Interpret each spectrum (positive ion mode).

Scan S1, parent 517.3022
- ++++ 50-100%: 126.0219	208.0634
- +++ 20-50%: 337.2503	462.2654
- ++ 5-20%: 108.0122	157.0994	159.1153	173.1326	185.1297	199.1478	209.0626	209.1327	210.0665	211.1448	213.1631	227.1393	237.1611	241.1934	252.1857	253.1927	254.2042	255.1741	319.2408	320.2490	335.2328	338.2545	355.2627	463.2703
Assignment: Likely taurohyocholic acid, CC(CCC(=O)NCCS(=O)(=O)O)C1CCC2C3C(O)C(O)C4CC(O)CCC4(C)C3CCC12C or a close isomer (C26H45NO7S, [M+H]+). The selected precursor is its M+1 isotope peak. Eluted at 235 s.

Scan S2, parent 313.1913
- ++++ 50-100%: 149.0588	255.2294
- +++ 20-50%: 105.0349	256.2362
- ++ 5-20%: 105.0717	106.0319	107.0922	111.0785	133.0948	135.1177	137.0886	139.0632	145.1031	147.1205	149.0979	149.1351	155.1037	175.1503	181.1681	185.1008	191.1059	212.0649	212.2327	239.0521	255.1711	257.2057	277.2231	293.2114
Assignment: Low-mass fragments fit 135.1177 C10H15+. Eluted at 337 s.

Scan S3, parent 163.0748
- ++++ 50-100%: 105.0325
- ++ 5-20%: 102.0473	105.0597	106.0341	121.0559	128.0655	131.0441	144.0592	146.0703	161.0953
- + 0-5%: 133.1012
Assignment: Ion formula probably C10H11O2+. Possibly formed in the source. Eluted at 370 s.
Peak assignments: m/z 105.0325 C7H5O+

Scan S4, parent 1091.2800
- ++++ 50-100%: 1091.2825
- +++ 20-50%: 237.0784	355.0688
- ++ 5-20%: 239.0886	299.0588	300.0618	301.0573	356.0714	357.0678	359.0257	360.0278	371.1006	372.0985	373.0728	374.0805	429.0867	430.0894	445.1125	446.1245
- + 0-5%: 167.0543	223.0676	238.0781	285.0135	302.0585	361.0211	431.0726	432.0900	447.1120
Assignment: Likely siloxane background ion. Eluted at 529 s.

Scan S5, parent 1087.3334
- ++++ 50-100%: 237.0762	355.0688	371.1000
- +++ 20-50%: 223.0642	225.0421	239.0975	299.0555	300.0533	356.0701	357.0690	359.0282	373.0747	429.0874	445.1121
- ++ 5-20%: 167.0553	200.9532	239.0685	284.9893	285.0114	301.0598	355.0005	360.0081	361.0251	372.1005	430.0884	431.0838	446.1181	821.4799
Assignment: Likely siloxane background ion. A better scan would help confirm this. Eluted at 542 s.

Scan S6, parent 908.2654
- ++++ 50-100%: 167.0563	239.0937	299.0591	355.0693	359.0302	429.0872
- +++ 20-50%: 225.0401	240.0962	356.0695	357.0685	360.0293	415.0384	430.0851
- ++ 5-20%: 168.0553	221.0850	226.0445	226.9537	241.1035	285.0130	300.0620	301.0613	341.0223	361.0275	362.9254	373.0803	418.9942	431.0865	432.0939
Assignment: Likely siloxane background ion. Eluted at 669 s.

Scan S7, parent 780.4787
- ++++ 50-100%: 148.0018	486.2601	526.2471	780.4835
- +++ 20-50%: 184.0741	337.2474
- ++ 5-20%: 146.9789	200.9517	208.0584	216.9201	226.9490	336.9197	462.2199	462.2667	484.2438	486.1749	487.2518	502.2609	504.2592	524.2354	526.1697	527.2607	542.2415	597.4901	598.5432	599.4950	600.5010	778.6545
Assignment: Ion formula probably C42H71NO10P+. Class: Glycerophospholipids. Eluted at 731 s.
Peak assignments: m/z 780.4835 C42H71NO10P+ (precursor); m/z 597.4901 C39H65O4+; m/z 527.2607 C26H42NO8P+•; m/z 486.2601 C24H41NO7P+; m/z 484.2438 C24H39NO7P+; m/z 337.2474 C17H38O4P+; m/z 146.9789 C3HNO6+•

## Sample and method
Source given for the study: animalia
Instrument: maXis
Preparation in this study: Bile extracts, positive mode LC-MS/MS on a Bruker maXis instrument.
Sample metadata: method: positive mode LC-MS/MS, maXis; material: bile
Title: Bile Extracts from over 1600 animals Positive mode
